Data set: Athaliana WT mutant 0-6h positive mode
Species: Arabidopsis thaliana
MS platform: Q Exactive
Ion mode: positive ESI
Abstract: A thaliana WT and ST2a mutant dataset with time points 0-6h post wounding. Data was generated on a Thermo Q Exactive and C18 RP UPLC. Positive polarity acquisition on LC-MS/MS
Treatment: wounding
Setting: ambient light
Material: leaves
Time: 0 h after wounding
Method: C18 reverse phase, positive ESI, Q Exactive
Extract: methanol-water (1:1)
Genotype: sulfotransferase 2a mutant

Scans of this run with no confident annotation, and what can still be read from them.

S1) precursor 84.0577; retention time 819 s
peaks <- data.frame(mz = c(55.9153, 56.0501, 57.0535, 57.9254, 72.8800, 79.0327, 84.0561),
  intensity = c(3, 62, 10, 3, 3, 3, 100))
C3H6N3+; most likely C3H5N3 as [M+H]+. No structure assigned.

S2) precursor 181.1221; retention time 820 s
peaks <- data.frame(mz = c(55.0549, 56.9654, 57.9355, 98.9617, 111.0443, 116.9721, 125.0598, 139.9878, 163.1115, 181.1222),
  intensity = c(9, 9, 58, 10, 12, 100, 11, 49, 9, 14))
C11H17O2+; most likely C11H16O2 as [M+H]+. No structure assigned. Much of the strong signal is not assigned to this ion.

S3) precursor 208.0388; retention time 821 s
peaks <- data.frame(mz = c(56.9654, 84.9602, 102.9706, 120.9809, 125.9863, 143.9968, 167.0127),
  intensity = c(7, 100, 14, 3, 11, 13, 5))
Reads as inorganic or metal-containing ion.

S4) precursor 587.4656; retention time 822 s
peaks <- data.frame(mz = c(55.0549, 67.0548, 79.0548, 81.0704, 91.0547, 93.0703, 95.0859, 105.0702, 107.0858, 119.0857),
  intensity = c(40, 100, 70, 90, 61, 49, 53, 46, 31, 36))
Tentative composition C37H63O5+.
Peak assignments: 119.0857 = C9H11+ | 107.0858 = C8H11+ | 105.0702 = C8H9+ | 95.0859 = C7H11+ | 93.0703 = C7H9+ | 91.0547 = C7H7+ | 81.0704 = C6H9+ | 79.0548 = C6H7+ | 67.0548 = C5H7+ | 55.0549 = C4H7+

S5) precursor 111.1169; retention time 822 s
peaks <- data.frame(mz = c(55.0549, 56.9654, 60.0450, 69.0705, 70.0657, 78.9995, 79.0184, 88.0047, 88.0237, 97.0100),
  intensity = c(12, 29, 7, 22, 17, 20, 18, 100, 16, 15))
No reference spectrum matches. No confident formula. Neutral losses: C3H6 to 69.0705, C4H8 to 55.0549. By mass alone: 69.0705 C5H9+, 55.0549 C4H7+.

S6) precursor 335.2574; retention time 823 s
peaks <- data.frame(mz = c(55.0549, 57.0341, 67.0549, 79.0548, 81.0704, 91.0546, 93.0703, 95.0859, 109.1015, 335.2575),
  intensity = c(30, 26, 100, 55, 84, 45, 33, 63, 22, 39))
Tentatively the lipid MG 18:3 (C21H36O4, [M+H-H2O]+).
Peak assignments: 335.2575 = C21H35O3+ precursor | 109.1015 = C8H13+ | 95.0859 = C7H11+ | 93.0703 = C7H9+ | 91.0546 = C7H7+ | 81.0704 = C6H9+ | 79.0548 = C6H7+ | 67.0549 = C5H7+ | 57.0341 = C3H5O+ | 55.0549 = C4H7+

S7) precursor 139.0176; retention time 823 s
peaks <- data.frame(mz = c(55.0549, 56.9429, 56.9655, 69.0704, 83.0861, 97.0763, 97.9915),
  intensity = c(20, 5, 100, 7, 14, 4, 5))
Reads as calcium adduct ion (CaC4H7N2O+).

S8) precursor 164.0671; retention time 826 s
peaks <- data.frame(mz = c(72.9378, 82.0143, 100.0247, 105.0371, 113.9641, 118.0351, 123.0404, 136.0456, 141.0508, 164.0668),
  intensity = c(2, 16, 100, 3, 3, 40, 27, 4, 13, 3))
Reads as magnesium adduct ion (MgC6H10N3O+).
